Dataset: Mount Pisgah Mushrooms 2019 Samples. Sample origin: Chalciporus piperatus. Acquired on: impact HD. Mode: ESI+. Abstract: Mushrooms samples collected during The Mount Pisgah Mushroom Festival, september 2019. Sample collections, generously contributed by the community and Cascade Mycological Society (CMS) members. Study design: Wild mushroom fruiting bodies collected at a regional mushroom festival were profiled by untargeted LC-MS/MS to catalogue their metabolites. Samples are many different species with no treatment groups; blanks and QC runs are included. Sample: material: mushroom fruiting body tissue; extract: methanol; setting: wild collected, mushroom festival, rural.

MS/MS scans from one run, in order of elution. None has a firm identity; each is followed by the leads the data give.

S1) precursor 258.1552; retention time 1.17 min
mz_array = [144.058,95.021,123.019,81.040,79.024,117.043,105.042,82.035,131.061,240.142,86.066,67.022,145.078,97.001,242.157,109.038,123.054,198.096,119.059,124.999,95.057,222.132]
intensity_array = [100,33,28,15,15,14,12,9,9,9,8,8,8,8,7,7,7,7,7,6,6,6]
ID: No formula scored well. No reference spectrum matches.

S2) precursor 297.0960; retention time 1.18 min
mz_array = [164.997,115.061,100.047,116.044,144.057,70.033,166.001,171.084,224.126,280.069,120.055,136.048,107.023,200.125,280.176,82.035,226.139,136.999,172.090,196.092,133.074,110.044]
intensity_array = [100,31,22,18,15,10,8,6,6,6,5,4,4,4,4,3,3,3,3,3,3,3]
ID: Ranked ion formulas (unconfirmed): C8H18N4O6P+ 0.25. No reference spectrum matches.

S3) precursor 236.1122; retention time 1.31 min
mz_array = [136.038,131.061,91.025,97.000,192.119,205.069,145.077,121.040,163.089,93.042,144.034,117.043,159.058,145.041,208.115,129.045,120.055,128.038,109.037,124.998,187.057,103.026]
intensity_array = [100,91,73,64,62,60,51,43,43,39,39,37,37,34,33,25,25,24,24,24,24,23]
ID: Mass differences fit CH5N to 205.069. Fragments with one fitting formula: 120.055 C6H6N3+. No formula scored well. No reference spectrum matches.

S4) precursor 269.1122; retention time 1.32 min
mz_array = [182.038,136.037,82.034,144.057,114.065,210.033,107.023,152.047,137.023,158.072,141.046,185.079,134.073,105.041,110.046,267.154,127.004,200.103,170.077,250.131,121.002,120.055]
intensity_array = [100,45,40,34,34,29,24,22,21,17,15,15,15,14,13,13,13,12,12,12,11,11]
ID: Fragments with one fitting formula: 114.065 C4H8N3O+. No formula scored well. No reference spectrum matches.

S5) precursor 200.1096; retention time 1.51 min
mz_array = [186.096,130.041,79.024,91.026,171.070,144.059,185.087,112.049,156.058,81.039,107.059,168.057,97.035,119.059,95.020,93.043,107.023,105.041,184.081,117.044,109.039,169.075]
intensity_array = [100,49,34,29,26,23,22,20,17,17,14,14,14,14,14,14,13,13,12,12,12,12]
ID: No formula scored well. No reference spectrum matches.

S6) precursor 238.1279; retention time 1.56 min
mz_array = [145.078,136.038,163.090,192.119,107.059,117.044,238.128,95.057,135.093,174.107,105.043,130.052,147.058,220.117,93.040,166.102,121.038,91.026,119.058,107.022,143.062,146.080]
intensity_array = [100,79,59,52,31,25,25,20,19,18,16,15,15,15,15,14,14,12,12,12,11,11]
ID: Mass differences fit H2O to 220.117. No formula scored well. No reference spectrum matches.

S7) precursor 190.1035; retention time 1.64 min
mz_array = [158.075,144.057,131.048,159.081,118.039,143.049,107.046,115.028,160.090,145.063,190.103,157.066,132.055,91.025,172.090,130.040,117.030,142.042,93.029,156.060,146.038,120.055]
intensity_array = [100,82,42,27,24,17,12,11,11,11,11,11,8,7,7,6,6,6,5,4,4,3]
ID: No formula scored well. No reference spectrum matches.

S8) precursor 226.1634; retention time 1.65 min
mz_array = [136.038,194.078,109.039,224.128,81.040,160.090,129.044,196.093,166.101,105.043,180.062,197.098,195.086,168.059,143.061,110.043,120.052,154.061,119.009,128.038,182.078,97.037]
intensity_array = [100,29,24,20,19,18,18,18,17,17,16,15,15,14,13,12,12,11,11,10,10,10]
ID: No formula scored well. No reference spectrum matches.

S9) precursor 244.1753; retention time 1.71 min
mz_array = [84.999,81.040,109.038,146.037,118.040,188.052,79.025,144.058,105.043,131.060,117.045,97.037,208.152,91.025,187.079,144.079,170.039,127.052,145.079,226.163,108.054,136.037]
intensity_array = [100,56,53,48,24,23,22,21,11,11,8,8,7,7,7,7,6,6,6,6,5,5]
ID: No formula scored well. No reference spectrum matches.

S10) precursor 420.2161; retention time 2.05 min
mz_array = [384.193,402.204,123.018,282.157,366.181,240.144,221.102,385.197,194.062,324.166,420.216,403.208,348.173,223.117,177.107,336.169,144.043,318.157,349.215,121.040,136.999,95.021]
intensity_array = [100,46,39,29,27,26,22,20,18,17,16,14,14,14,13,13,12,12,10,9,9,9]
label = ["C22H22N7+ loss of 2 H2O","C22H24N7O+ loss of H2O","C5H3N2O2+","","C19H22N6O2+•","","C8H11N7O+•","","","","C22H26N7O2+ (precursor)","","","C8H13N7O+•","","","C7H4N4+•","C18H18N6+•","C20H25N6+ loss of C2HNO2","C6H5N2O+","",""]
ID: Ion formula probably C22H26N7O2+.

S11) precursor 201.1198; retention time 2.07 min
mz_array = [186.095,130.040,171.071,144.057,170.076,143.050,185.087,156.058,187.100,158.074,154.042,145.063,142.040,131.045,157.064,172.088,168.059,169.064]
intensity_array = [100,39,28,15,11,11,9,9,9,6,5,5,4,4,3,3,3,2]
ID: Ion formula probably C10H15F2N2+.

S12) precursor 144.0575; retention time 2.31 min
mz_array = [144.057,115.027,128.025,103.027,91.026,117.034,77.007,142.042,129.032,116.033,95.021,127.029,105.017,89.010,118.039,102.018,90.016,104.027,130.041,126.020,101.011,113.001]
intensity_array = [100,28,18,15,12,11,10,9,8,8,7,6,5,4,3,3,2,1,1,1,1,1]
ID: No formula scored well. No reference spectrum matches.

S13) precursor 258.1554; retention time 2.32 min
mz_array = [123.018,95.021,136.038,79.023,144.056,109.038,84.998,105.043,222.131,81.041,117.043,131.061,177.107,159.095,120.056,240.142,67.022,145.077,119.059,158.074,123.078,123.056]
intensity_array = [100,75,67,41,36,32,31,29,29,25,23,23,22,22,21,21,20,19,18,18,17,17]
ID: Fragments with one fitting formula: 123.056 C6H7N2O+. No formula scored well. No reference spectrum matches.

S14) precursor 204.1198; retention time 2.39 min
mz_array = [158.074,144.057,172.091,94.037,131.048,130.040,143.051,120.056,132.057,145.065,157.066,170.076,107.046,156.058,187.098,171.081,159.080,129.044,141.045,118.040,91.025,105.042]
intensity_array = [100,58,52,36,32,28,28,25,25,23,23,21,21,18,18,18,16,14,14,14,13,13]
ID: No formula scored well. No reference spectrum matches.

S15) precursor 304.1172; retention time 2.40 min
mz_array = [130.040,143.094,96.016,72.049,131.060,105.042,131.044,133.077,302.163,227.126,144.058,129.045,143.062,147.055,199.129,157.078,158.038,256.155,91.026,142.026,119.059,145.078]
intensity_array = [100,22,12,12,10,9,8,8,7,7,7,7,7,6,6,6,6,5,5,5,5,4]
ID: Fragments with one fitting formula: 131.060 C8H7N2+, 129.045 C8H5N2+. No formula scored well. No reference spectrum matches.

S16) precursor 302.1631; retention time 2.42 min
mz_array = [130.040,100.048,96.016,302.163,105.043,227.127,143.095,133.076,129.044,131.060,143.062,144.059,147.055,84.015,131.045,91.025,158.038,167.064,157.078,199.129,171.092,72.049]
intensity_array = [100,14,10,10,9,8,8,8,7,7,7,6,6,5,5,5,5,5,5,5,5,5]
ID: Fragments with one fitting formula: 133.076 C8H9N2+, 131.060 C8H7N2+. No formula scored well. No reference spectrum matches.

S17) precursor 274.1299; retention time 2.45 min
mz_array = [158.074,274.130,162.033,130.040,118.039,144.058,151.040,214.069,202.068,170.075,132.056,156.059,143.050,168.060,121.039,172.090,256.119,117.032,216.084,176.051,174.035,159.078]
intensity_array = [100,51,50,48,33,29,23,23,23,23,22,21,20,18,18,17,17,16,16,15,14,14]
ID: Mass differences fit H2O to 256.119. Fragments with one fitting formula: 118.039 C6H4N3+. No formula scored well. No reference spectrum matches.

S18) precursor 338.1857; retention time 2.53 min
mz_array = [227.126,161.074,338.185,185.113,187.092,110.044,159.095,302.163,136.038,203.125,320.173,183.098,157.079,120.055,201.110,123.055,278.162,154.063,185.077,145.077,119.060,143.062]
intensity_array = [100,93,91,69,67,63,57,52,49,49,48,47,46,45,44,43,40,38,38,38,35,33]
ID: Mass differences fit 2 H2O to 302.163. Fragments with one fitting formula: 123.055 C6H7N2O+, 120.055 C6H6N3+, 119.060 C7H7N2+. No formula scored well. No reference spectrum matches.

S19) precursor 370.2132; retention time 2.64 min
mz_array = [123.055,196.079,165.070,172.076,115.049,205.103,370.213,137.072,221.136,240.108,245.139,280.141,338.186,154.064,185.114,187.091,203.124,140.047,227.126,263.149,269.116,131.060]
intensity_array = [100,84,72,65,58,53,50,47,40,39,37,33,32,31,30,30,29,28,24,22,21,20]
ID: Mass differences fit CH4O to 338.186. Fragments with one fitting formula: 131.060 C8H7N2+. No formula scored well. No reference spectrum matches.

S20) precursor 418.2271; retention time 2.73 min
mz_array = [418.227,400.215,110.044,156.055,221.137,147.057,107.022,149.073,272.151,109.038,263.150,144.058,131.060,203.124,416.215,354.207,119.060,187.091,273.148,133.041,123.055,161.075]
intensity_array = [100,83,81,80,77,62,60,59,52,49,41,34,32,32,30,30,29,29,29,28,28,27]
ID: Mass differences fit H2O to 400.215. Fragments with one fitting formula: 131.060 C8H7N2+, 119.060 C7H7N2+. No formula scored well. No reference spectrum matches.

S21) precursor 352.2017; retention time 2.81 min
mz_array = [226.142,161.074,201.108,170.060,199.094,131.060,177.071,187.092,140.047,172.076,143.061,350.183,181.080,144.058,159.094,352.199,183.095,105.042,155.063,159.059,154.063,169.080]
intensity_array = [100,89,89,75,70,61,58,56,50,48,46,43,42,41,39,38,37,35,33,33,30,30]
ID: Fragments with one fitting formula: 131.060 C8H7N2+. No formula scored well. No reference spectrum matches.

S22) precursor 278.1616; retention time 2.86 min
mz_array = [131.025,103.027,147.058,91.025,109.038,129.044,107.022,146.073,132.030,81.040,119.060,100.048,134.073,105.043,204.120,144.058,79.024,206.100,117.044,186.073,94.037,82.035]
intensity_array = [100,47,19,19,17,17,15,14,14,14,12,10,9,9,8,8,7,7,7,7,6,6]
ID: Fragments with one fitting formula: 129.044 C8H5N2+, 119.060 C7H7N2+. No formula scored well. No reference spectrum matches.
